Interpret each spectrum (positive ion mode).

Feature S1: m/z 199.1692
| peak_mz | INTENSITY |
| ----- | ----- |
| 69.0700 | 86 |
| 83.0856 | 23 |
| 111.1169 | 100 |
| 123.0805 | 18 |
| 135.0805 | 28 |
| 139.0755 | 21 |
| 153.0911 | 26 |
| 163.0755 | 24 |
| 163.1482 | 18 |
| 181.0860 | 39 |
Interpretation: Tentatively 5-Dodecanolide, CCCCCCCC1CCCC(=O)O1 or a related isomer (C12H22O2, [M+H]+). Confidence 0.65. Retention 8.8 min.
Possible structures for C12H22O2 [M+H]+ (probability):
5-Dodecanolide, CCCCCCCC1CCCC(=O)O1: 0.32
5,5-dibutyloxolan-2-one, CCCCC1(CCCC)CCC(=O)O1: 0.04
other: 0.64
Peak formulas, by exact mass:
69.0700 = C5H9+ (C7H14O2 lost)
83.0856 = C6H11+ (C6H12O2 lost)
111.1169 = C8H15+ (C4H8O2 lost)
163.1482 = C12H19+ (2 H2O lost)

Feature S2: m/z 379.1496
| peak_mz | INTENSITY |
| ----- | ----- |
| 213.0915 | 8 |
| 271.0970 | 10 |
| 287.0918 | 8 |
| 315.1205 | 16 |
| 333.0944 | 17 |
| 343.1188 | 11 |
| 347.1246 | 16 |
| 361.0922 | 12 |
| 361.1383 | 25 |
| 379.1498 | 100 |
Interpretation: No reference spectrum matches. No confident formula. Neutral losses: H2O to 361.1383, CH4O to 347.1246. Retention 8.6 min.

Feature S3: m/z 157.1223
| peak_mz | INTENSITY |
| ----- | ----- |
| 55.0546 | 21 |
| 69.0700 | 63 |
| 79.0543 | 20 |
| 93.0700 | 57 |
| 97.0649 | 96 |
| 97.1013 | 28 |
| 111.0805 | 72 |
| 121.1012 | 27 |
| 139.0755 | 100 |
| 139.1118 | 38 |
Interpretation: Likely formula C9H16O2 ([M+H]+, ion C9H17O2+). Confidence 0.98. Retention 8.5 min.
Peak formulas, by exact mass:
55.0546 = C4H7+ (C5H10O2 lost)
69.0700 = C5H9+ (C4H8O2 lost)
79.0543 = C6H7+ (C3H10O2 lost)
93.0700 = C7H9+ (C2H8O2 lost)
97.0649 = C6H9O+ (C3H8O lost)
97.1013 = C7H13+ (C2H4O2 lost)
111.0805 = C7H11O+ (C2H6O lost)
121.1012 = C9H13+ (2 H2O lost)
139.1118 = C9H15O+ (H2O lost)

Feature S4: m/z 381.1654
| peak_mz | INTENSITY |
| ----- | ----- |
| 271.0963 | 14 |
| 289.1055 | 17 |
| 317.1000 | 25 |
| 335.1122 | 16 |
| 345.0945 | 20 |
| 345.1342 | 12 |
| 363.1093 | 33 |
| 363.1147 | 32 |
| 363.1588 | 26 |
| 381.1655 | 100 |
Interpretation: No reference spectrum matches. No confident formula. Retention 8.5 min.

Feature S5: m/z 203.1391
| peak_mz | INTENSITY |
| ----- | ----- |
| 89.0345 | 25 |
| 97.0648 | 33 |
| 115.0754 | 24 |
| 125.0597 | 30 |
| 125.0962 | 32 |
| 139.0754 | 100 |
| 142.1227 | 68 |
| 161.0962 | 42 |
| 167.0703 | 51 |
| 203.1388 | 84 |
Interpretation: Ion formula probably C9H19N2O3+. Confidence 0.82. Retention 8.8 min.
Peak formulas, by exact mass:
89.0345 = C2H5N2O2+ (C7H14O lost)
97.0648 = C6H9O+ (C3H10N2O2 lost)
115.0754 = C6H11O2+ (C3H8N2O lost)
125.0597 = C7H9O2+ (C2H10N2O lost)
125.0962 = C8H13O+ (CH6N2O2 lost)
139.0754 = C8H11O2+ (CH8N2O lost)
142.1227 = C8H16NO+ (CH3NO2 lost)
203.1388 = C9H19N2O3+ (precursor)

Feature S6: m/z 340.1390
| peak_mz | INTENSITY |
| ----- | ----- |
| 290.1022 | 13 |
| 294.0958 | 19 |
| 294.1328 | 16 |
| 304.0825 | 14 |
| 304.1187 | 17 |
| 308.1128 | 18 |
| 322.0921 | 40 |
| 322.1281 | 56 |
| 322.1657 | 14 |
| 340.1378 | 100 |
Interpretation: Likely formula C16H21NO7 ([M+H]+, ion C16H22NO7+). Confidence 0.90. Retention 8.8 min.
Peak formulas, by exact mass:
290.1022 = C15H16NO5+ (CH6O2 lost)
294.1328 = C15H20NO5+ (CH2O2 lost)
304.1187 = C16H18NO5+ (2 H2O lost)
308.1128 = C15H18NO6+ (CH4O lost)
322.1281 = C16H20NO6+ (H2O lost)
340.1378 = C16H22NO7+ (precursor)

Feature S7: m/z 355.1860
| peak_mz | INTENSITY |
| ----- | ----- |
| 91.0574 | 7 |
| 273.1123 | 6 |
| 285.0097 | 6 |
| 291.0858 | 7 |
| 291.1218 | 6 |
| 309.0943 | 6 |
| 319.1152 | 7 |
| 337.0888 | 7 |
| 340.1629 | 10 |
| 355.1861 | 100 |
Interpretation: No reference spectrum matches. No confident formula. Retention 8.6 min.

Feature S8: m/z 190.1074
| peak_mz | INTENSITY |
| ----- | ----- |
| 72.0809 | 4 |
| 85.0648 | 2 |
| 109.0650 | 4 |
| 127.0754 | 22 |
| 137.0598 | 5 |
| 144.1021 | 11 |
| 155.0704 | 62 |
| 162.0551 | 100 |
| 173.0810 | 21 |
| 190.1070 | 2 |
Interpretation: Likely formula C8H12O4 ([M+NH4]+, ion C8H16NO4+). Confidence 0.94. Retention 8.7 min.
Peak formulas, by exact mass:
109.0650 = C7H9O+ (CH7NO3 lost)
127.0754 = C7H11O2+ (CH5NO2 lost)
137.0598 = C8H9O2+ (2 H2O + NH3 lost)
155.0704 = C8H11O3+ (H2O + NH3 lost)
173.0810 = C8H13O4+ (NH3 lost)
190.1070 = C8H16NO4+ (precursor)

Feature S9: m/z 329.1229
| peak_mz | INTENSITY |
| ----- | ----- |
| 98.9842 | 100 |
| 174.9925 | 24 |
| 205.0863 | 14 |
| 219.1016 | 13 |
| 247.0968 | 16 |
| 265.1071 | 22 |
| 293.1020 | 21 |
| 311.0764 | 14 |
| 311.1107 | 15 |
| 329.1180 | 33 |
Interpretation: Likely formula C15H20O8 ([M+H]+, ion C15H21O8+). Retention 8.5 min.

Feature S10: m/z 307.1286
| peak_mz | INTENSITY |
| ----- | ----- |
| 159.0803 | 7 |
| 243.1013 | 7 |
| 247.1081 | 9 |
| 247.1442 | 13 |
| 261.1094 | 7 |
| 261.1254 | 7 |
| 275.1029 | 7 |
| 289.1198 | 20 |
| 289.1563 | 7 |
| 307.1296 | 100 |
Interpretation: Ion formula probably C15H19N2O5+. Confidence 0.81. Retention 8.6 min.
Peak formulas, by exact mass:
159.0803 = C11H11O+ (C4H8N2O4 lost)
247.1081 = C13H15N2O3+ (C2H4O2 lost)
275.1029 = C14H15N2O4+ (CH4O lost)
307.1296 = C15H19N2O5+ (precursor)

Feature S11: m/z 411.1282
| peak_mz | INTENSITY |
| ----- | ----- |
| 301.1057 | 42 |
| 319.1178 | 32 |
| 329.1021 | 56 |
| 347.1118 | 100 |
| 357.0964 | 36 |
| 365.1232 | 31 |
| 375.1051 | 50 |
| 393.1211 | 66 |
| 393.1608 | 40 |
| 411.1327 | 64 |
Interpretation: Likely formula C19H22O10 ([M+H]+, ion C19H23O10+). Confidence 0.87. Retention 8.6 min.
Peak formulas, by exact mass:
319.1178 = C17H19O6+ (C2H4O4 lost)
329.1021 = C18H17O6+ (CH6O4 lost)
347.1118 = C18H19O7+ (CH2O2 + H2O lost)
357.0964 = C19H17O7+ (3 H2O lost)
365.1232 = C18H21O8+ (CH2O2 lost)
411.1327 = C19H23O10+ (precursor)

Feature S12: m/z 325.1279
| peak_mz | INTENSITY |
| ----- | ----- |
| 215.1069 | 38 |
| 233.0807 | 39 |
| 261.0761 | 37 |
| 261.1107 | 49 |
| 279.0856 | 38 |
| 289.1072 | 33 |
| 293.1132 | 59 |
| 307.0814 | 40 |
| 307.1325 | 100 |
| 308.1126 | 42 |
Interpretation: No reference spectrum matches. No confident formula. Neutral losses: 2 H2O to 289.1072, C2H6O to 279.0856. Retention 8.6 min.

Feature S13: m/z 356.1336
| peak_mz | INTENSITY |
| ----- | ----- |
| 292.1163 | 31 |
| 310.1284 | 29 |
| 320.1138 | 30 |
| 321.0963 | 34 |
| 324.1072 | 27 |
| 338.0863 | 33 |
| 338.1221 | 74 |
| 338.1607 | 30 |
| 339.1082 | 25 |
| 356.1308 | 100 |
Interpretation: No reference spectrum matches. No confident formula. Neutral losses: CH4O to 324.1072, H2O + NH3 to 321.0963, 2 H2O to 320.1138, CH2O2 to 310.1284. Retention 8.5 min.

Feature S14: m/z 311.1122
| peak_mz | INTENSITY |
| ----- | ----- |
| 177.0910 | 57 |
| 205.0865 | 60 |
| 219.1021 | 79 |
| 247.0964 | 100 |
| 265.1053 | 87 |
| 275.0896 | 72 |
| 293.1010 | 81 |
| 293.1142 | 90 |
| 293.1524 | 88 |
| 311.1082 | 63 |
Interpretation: Likely formula C15H18O7 ([M+H]+, ion C15H19O7+). Confidence 0.74. Retention 8.5 min.
Peak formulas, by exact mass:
177.0910 = C11H13O2+ (C4H6O5 lost)
205.0865 = C12H13O3+ (C3H6O4 lost)
219.1021 = C13H15O3+ (C2H4O4 lost)
247.0964 = C14H15O4+ (CH2O2 + H2O lost)

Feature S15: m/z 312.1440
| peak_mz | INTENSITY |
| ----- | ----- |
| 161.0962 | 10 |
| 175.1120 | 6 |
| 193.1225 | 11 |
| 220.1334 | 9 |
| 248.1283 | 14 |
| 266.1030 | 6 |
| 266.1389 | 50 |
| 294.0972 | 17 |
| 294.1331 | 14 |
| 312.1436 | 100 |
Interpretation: [M+H]+ of C15H21NO6; best candidate, uncertain: Domoic acid, CC(=CC=CC(C)C(=O)O)C1CNC(C(=O)O)C1CC(=O)O. Confidence 0.56. Retention 8.7 min.
Possible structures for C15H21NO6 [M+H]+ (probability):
Domoic acid, CC(=CC=CC(C)C(=O)O)C1CNC(C(=O)O)C1CC(=O)O: 0.56
other: 0.44
Peak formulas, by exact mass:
161.0962 = C11H13O+ (C4H9NO5 lost)
175.1120 = C12H15O+ (C3H7NO5 lost)
193.1225 = C12H17O2+ (C3H5NO4 lost)
220.1334 = C13H18NO2+ (C2H4O4 lost)
248.1283 = C14H18NO3+ (CH2O2 + H2O lost)
266.1030 = C13H16NO5+ (C2H6O lost)
266.1389 = C14H20NO4+ (CH2O2 lost)
294.1331 = C15H20NO5+ (H2O lost)
312.1436 = C15H22NO6+ (precursor)

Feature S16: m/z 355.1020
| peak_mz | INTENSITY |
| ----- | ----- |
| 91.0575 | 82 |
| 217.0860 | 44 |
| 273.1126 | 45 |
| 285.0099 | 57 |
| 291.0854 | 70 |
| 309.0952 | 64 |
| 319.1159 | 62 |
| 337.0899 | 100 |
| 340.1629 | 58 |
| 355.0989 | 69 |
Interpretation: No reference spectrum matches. No confident formula. Neutral losses: CH2O2 + H2O to 291.0854. Retention 8.5 min.

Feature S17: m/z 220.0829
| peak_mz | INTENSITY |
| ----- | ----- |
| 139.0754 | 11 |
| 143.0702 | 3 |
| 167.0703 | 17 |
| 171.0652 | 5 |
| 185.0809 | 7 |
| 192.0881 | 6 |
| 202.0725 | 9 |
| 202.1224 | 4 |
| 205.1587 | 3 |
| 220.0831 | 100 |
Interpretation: Likely formula C9H9N5O2 ([M+H]+, ion C9H10N5O2+). Retention 8.7 min.

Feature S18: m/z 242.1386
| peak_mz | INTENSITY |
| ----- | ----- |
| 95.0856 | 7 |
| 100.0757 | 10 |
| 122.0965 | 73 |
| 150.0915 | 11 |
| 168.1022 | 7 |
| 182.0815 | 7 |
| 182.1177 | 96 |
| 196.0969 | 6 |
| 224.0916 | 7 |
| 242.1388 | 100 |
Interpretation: [M+H]+ of C12H19NO4; best candidate, uncertain: C=C(C)C1CNC(C(=O)OC)C1CC(=O)OC. Likely class: Carboxylic acids and derivatives. Confidence 0.61. Retention 8.5 min.
Possible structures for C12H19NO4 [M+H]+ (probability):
C=C(C)C1CNC(C(=O)OC)C1CC(=O)OC: 0.61
other: 0.39
Peak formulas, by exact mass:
95.0856 = C7H11+ (C5H9NO4 lost)
100.0757 = C5H10NO+ (C7H10O3 lost)
122.0965 = C8H12N+ (C4H8O4 lost)
150.0915 = C9H12NO+ (C3H8O3 lost)
168.1022 = C9H14NO2+ (C3H6O2 lost)
182.0815 = C9H12NO3+ (C3H8O lost)
182.1177 = C10H16NO2+ (C2H4O2 lost)
196.0969 = C10H14NO3+ (C2H6O lost)
242.1388 = C12H20NO4+ (precursor)

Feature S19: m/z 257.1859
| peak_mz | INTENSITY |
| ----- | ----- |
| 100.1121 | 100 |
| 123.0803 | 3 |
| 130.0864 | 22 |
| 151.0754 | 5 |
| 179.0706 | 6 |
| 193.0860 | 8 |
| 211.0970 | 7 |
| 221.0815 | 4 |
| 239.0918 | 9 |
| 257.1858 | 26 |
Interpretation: Likely formula C13H24N2O3 ([M+H]+, ion C13H25N2O3+). Likely class: Carboxylic acids and derivatives. Confidence 0.70. Retention 8.7 min.
Possible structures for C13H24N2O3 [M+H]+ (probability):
CCC(C)C(NC)C(=O)N1CCCC1C(=O)OC (in silico): 0.12
other: 0.88
Peak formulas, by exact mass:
100.1121 = C6H14N+ (C7H11NO3 lost)
130.0864 = C6H12NO2+ (C7H13NO lost)
257.1858 = C13H25N2O3+ (precursor)

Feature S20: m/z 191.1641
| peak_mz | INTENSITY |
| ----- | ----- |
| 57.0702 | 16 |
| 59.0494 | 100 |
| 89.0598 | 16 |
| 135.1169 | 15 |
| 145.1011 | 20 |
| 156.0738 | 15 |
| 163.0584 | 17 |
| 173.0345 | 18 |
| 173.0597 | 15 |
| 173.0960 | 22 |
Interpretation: Likely formula C10H22O3 ([M+H]+, ion C10H23O3+). Retention 8.7 min.

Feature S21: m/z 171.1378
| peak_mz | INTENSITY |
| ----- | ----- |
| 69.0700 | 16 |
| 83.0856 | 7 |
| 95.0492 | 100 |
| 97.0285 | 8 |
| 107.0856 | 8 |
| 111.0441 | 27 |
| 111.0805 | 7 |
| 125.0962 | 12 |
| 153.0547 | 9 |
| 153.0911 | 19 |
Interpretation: Likely formula C10H18O2 ([M+H]+, ion C10H19O2+). Some main peaks are unassigned, so the spectrum may be mixed. Retention 8.5 min.

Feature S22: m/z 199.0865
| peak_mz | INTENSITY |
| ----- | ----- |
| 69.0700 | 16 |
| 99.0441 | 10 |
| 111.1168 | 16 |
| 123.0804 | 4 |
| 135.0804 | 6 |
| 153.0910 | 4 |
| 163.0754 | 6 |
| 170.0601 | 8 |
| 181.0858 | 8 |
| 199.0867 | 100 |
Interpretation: Likely formula C12H10N2O ([M+H]+, ion C12H11N2O+). Retention 8.5 min.

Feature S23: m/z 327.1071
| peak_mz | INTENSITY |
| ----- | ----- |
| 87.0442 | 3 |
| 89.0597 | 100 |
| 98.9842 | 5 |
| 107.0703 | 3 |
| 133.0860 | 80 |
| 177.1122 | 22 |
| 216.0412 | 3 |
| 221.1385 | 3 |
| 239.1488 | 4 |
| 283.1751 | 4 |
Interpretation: Likely formula C15H18O8 ([M+H]+, ion C15H19O8+). This scan alone may not settle the call. Confidence 0.83. Retention 8.6 min.
Peak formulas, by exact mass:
89.0597 = C4H9O2+
133.0860 = C6H13O3+ (C9H6O5 lost)

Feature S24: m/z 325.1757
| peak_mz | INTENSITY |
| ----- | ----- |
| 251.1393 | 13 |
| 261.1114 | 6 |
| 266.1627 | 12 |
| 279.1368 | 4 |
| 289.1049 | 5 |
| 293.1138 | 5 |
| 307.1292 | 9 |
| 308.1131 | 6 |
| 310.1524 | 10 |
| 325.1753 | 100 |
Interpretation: Ion formula probably C16H25N2O5+. Another ion of the same compound would help confirm this. Confidence 0.59. Retention 8.7 min.
Peak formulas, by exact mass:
251.1393 = C13H19N2O3+ (C3H6O2 lost)
261.1114 = C15H17O4+ (CH8N2O lost)
266.1627 = C14H22N2O3+•
310.1524 = C15H22N2O5+•
325.1753 = C16H25N2O5+ (precursor)

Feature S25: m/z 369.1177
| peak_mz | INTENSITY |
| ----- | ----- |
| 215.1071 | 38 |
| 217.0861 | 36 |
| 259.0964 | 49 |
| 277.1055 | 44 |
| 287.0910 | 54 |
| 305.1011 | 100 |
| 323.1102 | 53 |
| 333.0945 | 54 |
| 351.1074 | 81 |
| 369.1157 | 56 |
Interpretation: Likely formula C17H20O9 ([M+H]+, ion C17H21O9+). Confidence 0.76. Retention 8.5 min.
Peak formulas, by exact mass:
215.1071 = C14H15O2+ (C3H6O7 lost)
217.0861 = C13H13O3+ (C4H8O6 lost)
259.0964 = C15H15O4+ (C2H6O5 lost)
287.0910 = C16H15O5+ (CH6O4 lost)
351.1074 = C17H19O8+ (H2O lost)
369.1157 = C17H21O9+ (precursor)

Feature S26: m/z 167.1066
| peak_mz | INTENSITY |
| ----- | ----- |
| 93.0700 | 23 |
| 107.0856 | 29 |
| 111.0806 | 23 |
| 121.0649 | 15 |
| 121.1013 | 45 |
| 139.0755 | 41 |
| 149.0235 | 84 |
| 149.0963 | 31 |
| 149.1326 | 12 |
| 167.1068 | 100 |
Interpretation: Likely formula C10H14O2 ([M+H]+, ion C10H15O2+). Confidence 0.78. Retention 8.7 min.
Peak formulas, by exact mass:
93.0700 = C7H9+ (C3H6O2 lost)
107.0856 = C8H11+ (C2H4O2 lost)
111.0806 = C7H11O+ (C3H4O lost)
121.0649 = C8H9O+ (C2H6O lost)
121.1013 = C9H13+ (CH2O2 lost)
139.0755 = C8H11O2+ (C2H4 lost)
149.0963 = C10H13O+ (H2O lost)
167.1068 = C10H15O2+ (precursor)

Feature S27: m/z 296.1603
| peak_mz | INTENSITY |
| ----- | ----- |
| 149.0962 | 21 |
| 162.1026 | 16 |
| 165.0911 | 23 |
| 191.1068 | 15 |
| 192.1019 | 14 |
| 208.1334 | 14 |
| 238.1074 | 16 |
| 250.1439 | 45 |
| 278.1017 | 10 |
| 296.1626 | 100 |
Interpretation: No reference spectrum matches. Formula candidates: C14H22N3O4+ (92% of fragment height). If right, neutral C14H21N3O4, [M+H]+. Assuming C14H22N3O4+: main product ions: 238.1074 C12H16NO4+, 208.1334 C12H18NO2+, 192.1019 C11H14NO2+, 191.1068 C12H15O2+, 165.0911 C10H13O2+, 162.1026 C9H12N3+, 149.0962 C10H13O+. Retention 8.5 min.

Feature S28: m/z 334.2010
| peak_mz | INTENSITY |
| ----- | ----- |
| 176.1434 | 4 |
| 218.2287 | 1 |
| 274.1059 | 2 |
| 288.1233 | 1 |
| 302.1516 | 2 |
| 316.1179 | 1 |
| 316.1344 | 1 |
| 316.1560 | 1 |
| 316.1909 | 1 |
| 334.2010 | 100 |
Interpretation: Ion formula probably C19H28NO4+. This scan alone may not settle the call. Retention 8.7 min.

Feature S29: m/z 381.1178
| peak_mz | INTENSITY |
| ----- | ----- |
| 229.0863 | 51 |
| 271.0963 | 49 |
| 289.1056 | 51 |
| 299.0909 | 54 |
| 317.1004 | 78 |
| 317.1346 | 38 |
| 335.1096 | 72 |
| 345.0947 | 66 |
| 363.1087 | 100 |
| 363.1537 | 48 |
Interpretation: Ion formula probably C18H21O9+. This scan alone may not settle the call. Confidence 0.80. Retention 8.6 min.
Peak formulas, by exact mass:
229.0863 = C14H13O3+ (C4H8O6 lost)
271.0963 = C16H15O4+ (C2H6O5 lost)
299.0909 = C17H15O5+ (CH6O4 lost)
363.1087 = C18H19O8+ (H2O lost)

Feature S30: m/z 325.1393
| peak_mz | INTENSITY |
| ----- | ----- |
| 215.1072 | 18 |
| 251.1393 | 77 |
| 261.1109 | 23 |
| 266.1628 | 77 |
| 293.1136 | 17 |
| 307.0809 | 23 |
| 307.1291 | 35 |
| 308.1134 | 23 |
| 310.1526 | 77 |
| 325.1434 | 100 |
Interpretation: Composition C15H21N2O6+; not identified further. Confidence 0.94. Retention 8.7 min.
Peak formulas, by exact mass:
215.1072 = C14H15O2+ (CH6N2O4 lost)
251.1393 = C13H19N2O3+ (C2H2O3 lost)
293.1136 = C14H17N2O5+ (CH4O lost)
307.1291 = C15H19N2O5+ (H2O lost)
308.1134 = C15H18NO6+ (NH3 lost)
325.1434 = C15H21N2O6+ (precursor)

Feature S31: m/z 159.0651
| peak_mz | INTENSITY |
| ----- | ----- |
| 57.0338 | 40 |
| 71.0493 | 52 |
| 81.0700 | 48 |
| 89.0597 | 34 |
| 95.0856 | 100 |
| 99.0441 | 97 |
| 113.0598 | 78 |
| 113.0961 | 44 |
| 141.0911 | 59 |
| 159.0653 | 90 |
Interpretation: Composition C7H11O4+; not identified further. Confidence 1.00. Retention 8.7 min.
Peak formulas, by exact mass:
57.0338 = C3H5O+ (C4H6O3 lost)
71.0493 = C4H7O+ (C3H4O3 lost)
81.0700 = C6H9+ (CH2O4 lost)
89.0597 = C4H9O2+ (C3H2O2 lost)
99.0441 = C5H7O2+ (C2H4O2 lost)
113.0598 = C6H9O2+ (CH2O2 lost)
159.0653 = C7H11O4+ (precursor)

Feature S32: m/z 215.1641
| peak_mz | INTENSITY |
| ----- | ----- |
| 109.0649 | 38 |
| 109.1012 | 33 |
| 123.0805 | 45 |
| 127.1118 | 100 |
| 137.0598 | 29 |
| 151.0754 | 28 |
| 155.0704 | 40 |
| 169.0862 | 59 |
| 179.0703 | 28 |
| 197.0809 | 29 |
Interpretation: Likely formula C12H22O3 ([M+H]+, ion C12H23O3+). Retention 8.6 min.

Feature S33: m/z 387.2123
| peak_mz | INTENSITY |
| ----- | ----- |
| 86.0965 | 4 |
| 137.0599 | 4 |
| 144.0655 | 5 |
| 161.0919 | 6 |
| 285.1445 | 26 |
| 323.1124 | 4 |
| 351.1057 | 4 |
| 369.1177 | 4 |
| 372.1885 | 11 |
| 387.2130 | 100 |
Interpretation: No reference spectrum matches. Formula candidates: C18H31N2O7+ (66% of fragment height). Low-mass fragments fit 161.0919 C6H13N2O3+, 144.0655 C6H10NO3+, 137.0599 C8H9O2+, 86.0965 C5H12N+. Retention 8.7 min.

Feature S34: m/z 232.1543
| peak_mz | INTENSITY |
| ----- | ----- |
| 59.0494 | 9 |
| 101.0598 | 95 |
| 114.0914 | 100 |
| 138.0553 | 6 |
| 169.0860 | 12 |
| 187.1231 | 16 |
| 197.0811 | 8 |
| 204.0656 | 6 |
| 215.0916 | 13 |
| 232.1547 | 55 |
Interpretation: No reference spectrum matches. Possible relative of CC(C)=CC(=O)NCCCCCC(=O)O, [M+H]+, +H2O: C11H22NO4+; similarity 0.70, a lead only. Formula candidates: C11H22NO4+ (63% of fragment height). Low-mass fragments fit 114.0914 C6H12NO+, 101.0598 C5H9O2+, 59.0494 C3H7O+. Retention 8.5 min.

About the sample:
Listed for the study as a whole: Synechococcus, environmental samples
Instrument: Q Exactive HF
Preparation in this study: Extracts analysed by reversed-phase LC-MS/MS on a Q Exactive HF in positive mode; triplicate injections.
Sample: method: positive mode LC-MS/MS, Q Exactive HF
Title: DOM Interlab-LCMS 2021 - Lab24
Repository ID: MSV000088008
